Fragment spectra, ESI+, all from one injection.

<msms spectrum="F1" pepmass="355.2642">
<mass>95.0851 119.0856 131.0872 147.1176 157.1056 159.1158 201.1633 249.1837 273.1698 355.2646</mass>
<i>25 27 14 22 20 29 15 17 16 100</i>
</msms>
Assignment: Best ion formula, uncertain: C24H35O2+. Eluted at 9.0 min.

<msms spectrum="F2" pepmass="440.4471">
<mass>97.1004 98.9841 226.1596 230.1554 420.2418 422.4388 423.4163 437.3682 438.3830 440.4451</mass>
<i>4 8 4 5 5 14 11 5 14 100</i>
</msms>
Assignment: Best ion formula, uncertain: C28H58NO2+. Eluted at 9.0 min.

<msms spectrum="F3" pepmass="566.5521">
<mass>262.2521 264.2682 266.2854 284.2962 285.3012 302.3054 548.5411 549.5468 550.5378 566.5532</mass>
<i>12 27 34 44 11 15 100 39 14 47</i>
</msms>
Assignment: Tentatively the lipid Cer 36:1;O2 (C36H71NO3, [M+H]+). Confidence 0.54. Eluted at 9.0 min.
Peaks:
266.2854 C18H36N+
284.2962 C18H38NO+
302.3054 C18H40NO2+
548.5411 C36H70NO2+
566.5532 C36H72NO3+ precursor

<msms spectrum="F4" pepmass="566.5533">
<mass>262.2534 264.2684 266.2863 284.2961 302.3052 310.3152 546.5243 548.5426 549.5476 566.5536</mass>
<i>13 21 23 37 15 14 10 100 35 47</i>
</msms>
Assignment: Tentatively the lipid Cer 36:1;O2 (C36H71NO3, [M+H]+). Confidence 0.54. Eluted at 9.1 min.
Peaks:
262.2534 C18H32N+
264.2684 C18H34N+
284.2961 C18H38NO+
302.3052 C18H40NO2+
548.5426 C36H70NO2+
566.5536 C36H72NO3+ precursor

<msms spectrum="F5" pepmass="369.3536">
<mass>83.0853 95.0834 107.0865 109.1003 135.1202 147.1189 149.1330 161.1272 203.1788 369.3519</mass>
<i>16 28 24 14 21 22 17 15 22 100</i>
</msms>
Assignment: Ion formula C27H45+; adduct and structure open. This scan alone may not settle the call. Eluted at 9.1 min.

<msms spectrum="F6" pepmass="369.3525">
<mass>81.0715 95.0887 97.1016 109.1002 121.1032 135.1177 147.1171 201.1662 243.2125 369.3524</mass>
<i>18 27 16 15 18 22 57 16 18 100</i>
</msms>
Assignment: Ion formula C27H45+; adduct and structure open. Eluted at 9.1 min.

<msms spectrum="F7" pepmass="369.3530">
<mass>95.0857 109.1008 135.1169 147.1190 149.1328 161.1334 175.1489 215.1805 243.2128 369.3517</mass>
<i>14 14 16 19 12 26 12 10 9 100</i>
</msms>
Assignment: Tentatively 5-beta-cholestan-3-beta,6-beta-diol, CC(C)CCCC(C)C1CCC2C3CC(O)C4CC(O)CCC4(C)C3CCC12C or a related isomer (C27H48O2, [M+H-2H2O]+). Class: Steroids and steroid derivatives. Confidence 0.60. Eluted at 9.1 min.
Peaks:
95.0857 C7H11+
109.1008 C8H13+
135.1169 C10H15+
149.1328 C11H17+
161.1334 C12H17+
175.1489 C13H19+
215.1805 C16H23+
369.3517 C27H45+ precursor
Ranked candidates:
Cholestan-3-One, CC(C)CCCC(C)C1CCC2C3CCC4CC(=O)CCC4(C)C3CCC12C as [M+H-H2O]+ (0.14)
5-beta-cholestan-3-beta,6-beta-diol, CC(C)CCCC(C)C1CCC2C3CC(O)C4CC(O)CCC4(C)C3CCC12C as [M+H-2H2O]+ (0.05)
CC(C)CCCC(C)C1CCC2C3CCC4CC(O)CC(O)C4(C)C3CCC12C as [M+H-2H2O]+ (0.05)
5alpha-Hydroxycholesterol, CC(C)CCCC(C)C1CCC2C3CCC4(O)CC(O)CCC4(C)C3CCC12C as [M+H-2H2O]+ (0.03)
5beta-cholestane-3alpha,7alpha-diol, CC(C)CCCC(C)C1CCC2C3C(O)CC4CC(O)CCC4(C)C3CCC12C as [M+H-2H2O]+ (0.03)
other (0.70)

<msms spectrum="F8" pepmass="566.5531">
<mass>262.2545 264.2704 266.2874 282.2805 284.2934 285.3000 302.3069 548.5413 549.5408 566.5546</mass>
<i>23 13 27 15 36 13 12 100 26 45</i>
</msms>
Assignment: Tentatively the lipid Cer 36:1;O2 (C36H71NO3, [M+H]+). Confidence 0.55. Eluted at 9.1 min.
Peaks:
262.2545 C18H32N+
264.2704 C18H34N+
282.2805 C18H36NO+
302.3069 C18H40NO2+
548.5413 C36H70NO2+
566.5546 C36H72NO3+ precursor

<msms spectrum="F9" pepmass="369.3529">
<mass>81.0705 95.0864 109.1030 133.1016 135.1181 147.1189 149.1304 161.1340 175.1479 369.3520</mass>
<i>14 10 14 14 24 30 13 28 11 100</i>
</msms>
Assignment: Ion formula C27H45+; adduct and structure open. This scan alone may not settle the call. Confidence 0.98. Eluted at 9.1 min.
Peaks:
81.0705 C6H9+
95.0864 C7H11+
133.1016 C10H13+
135.1181 C10H15+
161.1340 C12H17+
175.1479 C13H19+
369.3520 C27H45+ precursor
Ranked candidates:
Cholesterol, CC(C)CCCC(C)C1CCC2C3CC=C4CC(O)CCC4(C)C3CCC12C as [M+H-H2O]+ (0.23)
Cholesta-3,5-diene, CC(C)CCCC(C)C1CCC2C3CC=C4C=CCCC4(C)C3CCC12C as [M+H]+ (0.05)
5alpha-cholest-7-en-3beta-ol, CC(C)CCCC(C)C1CCC2C3=CCC4CC(O)CCC4(C)C3CCC21C as [M+H-H2O]+ (0.05)
CC(C)CCCC(C)C1CCC2C3C(O)CC4=CCCCC4(C)C3CCC12C as [M+H-H2O]+ (0.04)
other (0.63)

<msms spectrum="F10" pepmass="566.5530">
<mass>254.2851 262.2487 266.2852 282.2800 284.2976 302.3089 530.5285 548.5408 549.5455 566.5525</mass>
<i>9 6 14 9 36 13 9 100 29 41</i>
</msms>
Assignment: Tentatively the lipid Cer 36:1;O2 (C36H71NO3, [M+H]+). This scan alone may not settle the call. Confidence 0.69. Eluted at 9.1 min.
Peaks:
254.2851 C17H36N+
266.2852 C18H36N+
282.2800 C18H36NO+
548.5408 C36H70NO2+
566.5525 C36H72NO3+ precursor

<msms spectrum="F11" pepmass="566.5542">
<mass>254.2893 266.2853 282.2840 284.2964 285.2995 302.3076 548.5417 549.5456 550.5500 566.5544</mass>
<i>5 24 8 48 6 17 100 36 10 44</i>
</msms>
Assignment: Tentatively the lipid Cer 36:1;O2 (C36H71NO3, [M+H]+). This scan alone may not settle the call. Confidence 0.68. Eluted at 9.2 min.
Peaks:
266.2853 C18H36N+
284.2964 C18H38NO+
302.3076 C18H40NO2+
548.5417 C36H70NO2+
566.5544 C36H72NO3+ precursor

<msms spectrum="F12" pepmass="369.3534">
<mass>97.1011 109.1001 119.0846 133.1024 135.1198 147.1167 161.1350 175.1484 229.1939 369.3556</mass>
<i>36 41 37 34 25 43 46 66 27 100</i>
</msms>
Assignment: By mass alone: 147.1167 C11H15+, 97.1011 C7H13+. Eluted at 9.2 min.

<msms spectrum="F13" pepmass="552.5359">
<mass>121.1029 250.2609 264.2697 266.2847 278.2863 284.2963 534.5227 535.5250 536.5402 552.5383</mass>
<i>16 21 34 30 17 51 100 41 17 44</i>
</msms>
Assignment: Ion formula C35H70NO3+; adduct and structure open. Eluted at 9.2 min.

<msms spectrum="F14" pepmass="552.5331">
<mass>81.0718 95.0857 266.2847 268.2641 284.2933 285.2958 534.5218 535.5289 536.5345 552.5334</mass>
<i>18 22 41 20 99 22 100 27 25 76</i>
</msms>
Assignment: Losses from the precursor: H2O to 534.5218. By mass alone: 95.0857 C7H11+. Eluted at 9.2 min.

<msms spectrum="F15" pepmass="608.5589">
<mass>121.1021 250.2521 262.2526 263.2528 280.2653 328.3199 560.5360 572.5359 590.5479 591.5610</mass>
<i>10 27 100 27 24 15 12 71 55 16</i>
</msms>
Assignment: Losses from the precursor: H2O to 590.5479. By mass alone: 121.1021 C9H13+. Eluted at 9.2 min.

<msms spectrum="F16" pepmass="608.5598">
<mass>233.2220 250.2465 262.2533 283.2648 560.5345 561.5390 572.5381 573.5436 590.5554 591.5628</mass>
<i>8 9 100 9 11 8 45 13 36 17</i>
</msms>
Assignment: Best ion formula, uncertain: C38H74NO4+. This scan alone may not settle the call. Confidence 0.51. Eluted at 9.3 min.
Peaks:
262.2533 C18H32N+
283.2648 C18H35O2+

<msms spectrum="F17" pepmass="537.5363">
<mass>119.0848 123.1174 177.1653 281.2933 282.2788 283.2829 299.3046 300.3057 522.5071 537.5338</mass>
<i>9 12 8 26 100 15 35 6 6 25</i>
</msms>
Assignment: Ion formula C34H69N2O2+; adduct and structure open. This scan alone may not settle the call. Eluted at 9.3 min.

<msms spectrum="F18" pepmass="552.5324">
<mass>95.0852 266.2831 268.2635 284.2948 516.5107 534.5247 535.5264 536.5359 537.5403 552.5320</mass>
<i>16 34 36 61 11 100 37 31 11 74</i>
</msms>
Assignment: Losses from the precursor: 2 H2O to 516.5107. By mass alone: 95.0852 C7H11+. Eluted at 9.3 min.

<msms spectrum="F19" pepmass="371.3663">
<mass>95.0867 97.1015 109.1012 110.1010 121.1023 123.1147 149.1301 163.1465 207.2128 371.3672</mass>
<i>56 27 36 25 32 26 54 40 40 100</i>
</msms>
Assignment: Best ion formula, uncertain: C27H47+. This scan alone may not settle the call. Eluted at 9.4 min.

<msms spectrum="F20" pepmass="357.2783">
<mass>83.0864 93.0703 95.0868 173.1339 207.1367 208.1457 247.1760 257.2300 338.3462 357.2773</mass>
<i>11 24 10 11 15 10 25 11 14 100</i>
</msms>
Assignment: By mass alone: 93.0703 C7H9+, 83.0864 C6H11+. Eluted at 9.4 min.

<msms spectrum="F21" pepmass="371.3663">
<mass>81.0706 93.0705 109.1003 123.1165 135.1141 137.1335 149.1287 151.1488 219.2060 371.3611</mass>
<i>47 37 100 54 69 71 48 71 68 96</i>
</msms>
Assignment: By mass alone: 151.1488 C11H19+, 149.1287 C6H17N2O2+, 137.1335 C10H17+, 93.0705 C7H9+, 81.0706 C6H9+. Eluted at 9.4 min.

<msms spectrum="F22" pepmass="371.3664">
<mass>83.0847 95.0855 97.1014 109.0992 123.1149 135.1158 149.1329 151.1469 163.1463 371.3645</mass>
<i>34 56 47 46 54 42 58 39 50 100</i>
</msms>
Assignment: By mass alone: 149.1329 C11H17+, 97.1014 C7H13+, 95.0855 C7H11+. Eluted at 9.4 min.

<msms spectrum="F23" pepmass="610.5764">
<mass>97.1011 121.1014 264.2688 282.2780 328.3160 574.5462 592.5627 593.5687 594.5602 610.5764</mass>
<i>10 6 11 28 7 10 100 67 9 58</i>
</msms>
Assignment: Best ion formula, uncertain: C38H76NO4+. Eluted at 9.6 min.

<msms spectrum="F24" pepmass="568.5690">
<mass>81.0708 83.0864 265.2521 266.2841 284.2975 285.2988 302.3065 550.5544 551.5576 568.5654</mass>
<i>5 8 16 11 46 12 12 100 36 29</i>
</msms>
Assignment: Ion formula C36H74NO3+; adduct and structure open. This scan alone may not settle the call. Eluted at 9.9 min.

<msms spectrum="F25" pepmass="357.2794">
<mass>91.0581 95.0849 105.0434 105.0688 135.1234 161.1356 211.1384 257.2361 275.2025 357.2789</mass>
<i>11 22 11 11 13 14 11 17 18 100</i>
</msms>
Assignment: Ion formula C24H37O2+; adduct and structure open. This scan alone may not settle the call. Eluted at 9.9 min.

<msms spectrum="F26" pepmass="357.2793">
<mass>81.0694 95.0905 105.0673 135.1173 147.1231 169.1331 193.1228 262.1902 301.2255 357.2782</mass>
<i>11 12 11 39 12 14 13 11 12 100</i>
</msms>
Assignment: Ion formula C24H37O2+; adduct and structure open. Eluted at 9.9 min.

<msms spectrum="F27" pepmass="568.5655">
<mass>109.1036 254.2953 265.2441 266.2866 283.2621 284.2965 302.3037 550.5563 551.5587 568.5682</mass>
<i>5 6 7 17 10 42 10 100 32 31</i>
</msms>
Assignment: Tentatively the lipid Cer 36:0;O2 (C36H73NO3, [M+H]+). Confidence 0.68. Eluted at 9.9 min.
Peaks:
284.2965 C18H38NO+
550.5563 C36H72NO2+
568.5682 C36H74NO3+ precursor

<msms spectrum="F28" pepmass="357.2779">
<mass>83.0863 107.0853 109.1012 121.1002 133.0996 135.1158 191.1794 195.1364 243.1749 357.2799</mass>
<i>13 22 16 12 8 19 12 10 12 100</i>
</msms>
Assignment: Ion formula C24H37O2+; adduct and structure open. This scan alone may not settle the call. Eluted at 9.9 min.

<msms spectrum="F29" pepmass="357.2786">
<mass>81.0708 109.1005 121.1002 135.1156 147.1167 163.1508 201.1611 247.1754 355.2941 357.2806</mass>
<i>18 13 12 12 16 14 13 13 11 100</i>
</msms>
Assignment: Best ion formula, uncertain: C24H37O2+. Eluted at 10.0 min.

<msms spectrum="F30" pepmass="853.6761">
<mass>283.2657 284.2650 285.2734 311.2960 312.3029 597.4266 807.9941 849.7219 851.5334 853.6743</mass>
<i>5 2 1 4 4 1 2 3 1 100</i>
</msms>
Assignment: Ion formula C48H94NaO10+; adduct and structure open. Another ion of the same compound would help confirm this. Eluted at 10.0 min.

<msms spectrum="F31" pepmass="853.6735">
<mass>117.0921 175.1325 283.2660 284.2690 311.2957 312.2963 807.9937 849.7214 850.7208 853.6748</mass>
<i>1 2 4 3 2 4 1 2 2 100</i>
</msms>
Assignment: Ion formula C48H94NaO10+; adduct and structure open. Another ion of the same compound would help confirm this. Eluted at 10.0 min.

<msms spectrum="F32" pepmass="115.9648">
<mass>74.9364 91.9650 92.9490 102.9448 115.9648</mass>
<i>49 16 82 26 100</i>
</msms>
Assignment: Reads as inorganic or metal-containing ion. Confidence 0.80. Eluted at 10.2 min.

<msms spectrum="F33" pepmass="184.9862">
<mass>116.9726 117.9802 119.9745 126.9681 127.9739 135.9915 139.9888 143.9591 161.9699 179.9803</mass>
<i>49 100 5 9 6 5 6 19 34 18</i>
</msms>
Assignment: Reads as inorganic or metal-containing ion. Confidence 0.80. Eluted at 10.2 min.

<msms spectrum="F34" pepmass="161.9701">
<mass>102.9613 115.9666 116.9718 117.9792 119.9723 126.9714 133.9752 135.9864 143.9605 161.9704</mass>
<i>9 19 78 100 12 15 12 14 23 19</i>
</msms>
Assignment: Reads as inorganic or metal-containing ion. Confidence 0.80. Eluted at 10.2 min.

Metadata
Organism: Homo sapiens
Mass spectrometer: maXis
Sample: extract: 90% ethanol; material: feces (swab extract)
Study: AMG 500 09202016
